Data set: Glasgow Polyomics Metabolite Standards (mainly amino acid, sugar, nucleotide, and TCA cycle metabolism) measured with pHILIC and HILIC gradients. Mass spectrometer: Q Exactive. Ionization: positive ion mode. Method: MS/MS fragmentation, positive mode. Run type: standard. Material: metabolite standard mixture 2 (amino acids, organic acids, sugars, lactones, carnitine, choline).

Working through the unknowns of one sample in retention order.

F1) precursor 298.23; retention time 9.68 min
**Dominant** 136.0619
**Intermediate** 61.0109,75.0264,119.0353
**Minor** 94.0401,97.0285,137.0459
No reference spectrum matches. Formula: undetermined.

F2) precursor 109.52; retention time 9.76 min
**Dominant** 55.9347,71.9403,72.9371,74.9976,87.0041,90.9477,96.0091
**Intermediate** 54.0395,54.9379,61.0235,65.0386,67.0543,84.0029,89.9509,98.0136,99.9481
Likely inorganic or metal-containing ion. Estimated probability 0.80.

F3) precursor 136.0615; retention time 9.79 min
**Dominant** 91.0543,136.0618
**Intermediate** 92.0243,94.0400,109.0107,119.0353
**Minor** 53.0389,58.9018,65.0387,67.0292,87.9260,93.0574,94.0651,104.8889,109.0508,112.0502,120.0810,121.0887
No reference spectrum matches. Formula: undetermined. Small ions: 119.0353 C5H3N4+, 109.0508 C4H5N4+, 94.0400 C4H4N3+, 92.0243 C4H2N3+, 91.0543 C7H7+, 67.0292 C3H3N2+, 65.0387 C5H5+.

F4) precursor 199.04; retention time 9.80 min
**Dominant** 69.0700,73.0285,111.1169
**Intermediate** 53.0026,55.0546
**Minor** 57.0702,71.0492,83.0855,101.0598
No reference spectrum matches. Formula: undetermined. Small ions: 73.0285 C3H5O2+.

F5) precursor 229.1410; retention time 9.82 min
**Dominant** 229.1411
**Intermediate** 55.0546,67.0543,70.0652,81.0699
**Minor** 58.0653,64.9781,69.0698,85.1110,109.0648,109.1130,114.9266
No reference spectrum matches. Formula: undetermined. Small ions: 70.0652 C4H8N+, 58.0653 C3H8N+.

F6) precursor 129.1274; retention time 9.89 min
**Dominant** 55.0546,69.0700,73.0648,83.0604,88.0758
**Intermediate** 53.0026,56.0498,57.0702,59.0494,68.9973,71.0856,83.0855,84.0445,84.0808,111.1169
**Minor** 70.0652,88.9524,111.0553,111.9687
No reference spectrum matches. Formula: undetermined. Small ions: 111.1169 C8H15+, 84.0808 C5H10N+, 83.0855 C6H11+, 73.0648 C4H9O+, 71.0856 C5H11+, 69.0700 C5H9+, 59.0494 C3H7O+, 57.0702 C4H9+, 56.0498 C3H6N+, 55.0546 C4H7+.

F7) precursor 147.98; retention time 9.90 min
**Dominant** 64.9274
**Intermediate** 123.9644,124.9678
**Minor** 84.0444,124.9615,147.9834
Likely inorganic or metal-containing ion. Estimated probability 0.80.

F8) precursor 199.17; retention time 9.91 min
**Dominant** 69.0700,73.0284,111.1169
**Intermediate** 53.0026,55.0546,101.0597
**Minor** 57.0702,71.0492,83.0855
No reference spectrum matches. Formula: undetermined. Small ions: 111.1169 C8H15+, 101.0597 C5H9O2+, 73.0284 C3H5O2+, 69.0700 C5H9+, 55.0546 C4H7+.

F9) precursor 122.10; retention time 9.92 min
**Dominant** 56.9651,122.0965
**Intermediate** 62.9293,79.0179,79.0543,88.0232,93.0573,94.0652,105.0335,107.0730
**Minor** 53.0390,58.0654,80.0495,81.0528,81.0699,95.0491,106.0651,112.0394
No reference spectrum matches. Formula: undetermined.

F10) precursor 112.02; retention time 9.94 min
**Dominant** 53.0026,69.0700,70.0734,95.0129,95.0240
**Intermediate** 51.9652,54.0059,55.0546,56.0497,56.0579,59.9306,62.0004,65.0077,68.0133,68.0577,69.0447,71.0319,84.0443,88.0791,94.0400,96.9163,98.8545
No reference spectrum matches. Formula: undetermined.

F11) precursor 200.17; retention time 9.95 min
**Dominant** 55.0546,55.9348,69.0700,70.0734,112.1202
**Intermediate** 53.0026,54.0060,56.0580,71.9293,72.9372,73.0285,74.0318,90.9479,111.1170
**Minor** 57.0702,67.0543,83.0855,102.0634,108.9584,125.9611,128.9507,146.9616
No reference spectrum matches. Formula: undetermined.

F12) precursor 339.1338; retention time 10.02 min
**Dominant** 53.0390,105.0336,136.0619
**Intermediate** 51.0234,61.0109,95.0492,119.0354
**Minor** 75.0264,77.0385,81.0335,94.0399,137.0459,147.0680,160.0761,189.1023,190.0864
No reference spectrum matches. Formula: undetermined. Small ions: 136.0619 C5H6N5+, 119.0354 C5H3N4+, 95.0492 C6H7O+, 53.0390 C4H5+, 51.0234 C4H3+.

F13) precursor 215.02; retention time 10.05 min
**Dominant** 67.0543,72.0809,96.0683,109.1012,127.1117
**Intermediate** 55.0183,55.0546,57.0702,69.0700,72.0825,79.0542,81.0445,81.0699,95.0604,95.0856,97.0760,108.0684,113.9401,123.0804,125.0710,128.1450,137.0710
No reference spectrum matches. Formula: undetermined. Small ions: 95.0604 C5H7N2+, 81.0445 C4H5N2+, 79.0542 C6H7+, 67.0543 C5H7+, 55.0546 C4H7+, 55.0183 C3H3O+.

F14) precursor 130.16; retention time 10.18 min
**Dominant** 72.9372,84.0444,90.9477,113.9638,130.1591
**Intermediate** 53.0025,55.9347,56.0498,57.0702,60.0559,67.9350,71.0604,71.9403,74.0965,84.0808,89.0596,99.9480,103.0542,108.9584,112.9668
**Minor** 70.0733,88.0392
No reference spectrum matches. Formula: undetermined. Small ions: 74.0965 C4H12N+, 57.0702 C4H9+.

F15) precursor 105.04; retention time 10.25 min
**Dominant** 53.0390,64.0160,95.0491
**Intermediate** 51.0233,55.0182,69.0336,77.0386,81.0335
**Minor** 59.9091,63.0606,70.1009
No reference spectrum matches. Formula: undetermined.

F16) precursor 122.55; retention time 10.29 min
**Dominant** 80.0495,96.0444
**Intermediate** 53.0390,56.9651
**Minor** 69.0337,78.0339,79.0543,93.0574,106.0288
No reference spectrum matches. Formula: undetermined.

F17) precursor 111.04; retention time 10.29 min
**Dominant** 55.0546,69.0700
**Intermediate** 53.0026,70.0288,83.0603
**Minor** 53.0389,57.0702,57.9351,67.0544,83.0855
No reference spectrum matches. Formula: undetermined.

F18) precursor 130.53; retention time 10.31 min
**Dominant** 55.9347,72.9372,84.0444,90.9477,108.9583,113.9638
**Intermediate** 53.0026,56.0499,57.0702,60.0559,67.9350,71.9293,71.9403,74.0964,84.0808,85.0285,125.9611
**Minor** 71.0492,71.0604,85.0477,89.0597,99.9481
Likely inorganic or metal-containing ion. Estimated probability 0.80.

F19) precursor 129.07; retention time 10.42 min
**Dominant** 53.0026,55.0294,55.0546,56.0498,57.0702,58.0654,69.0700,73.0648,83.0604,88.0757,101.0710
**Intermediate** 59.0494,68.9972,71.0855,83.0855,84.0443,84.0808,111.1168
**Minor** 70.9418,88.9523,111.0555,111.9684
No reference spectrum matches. Formula: undetermined.

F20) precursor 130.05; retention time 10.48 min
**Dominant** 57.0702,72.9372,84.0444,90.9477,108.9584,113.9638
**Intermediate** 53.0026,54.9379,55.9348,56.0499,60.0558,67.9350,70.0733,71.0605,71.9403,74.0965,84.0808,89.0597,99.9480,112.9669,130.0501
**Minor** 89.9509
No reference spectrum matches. Formula: undetermined. Small ions: 84.0444 C4H6NO+, 56.0499 C3H6N+.

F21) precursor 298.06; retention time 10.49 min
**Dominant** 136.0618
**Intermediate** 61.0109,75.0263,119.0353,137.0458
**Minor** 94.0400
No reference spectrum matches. Formula: undetermined. Small ions: 137.0458 C5H5N4O+, 136.0618 C5H6N5+, 119.0353 C5H3N4+.

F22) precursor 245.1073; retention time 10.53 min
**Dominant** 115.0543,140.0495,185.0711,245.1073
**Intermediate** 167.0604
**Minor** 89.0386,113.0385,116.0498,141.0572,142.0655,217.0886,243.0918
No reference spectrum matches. Formula: undetermined. Small ions: 115.0543 C9H7+.
